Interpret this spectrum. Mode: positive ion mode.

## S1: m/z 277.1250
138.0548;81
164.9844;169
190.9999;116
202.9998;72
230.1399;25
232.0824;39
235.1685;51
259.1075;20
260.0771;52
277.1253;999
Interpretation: The ion is C10H22NaO7+. Another ion of the same compound would help confirm this. tR 132 s.

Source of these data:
Sample origin: Capra hircus
MS platform: Q Exactive
Extract: 50% methanol
Material: feces
Method: LC-MS/MS, Q Exactive, DDA
Project: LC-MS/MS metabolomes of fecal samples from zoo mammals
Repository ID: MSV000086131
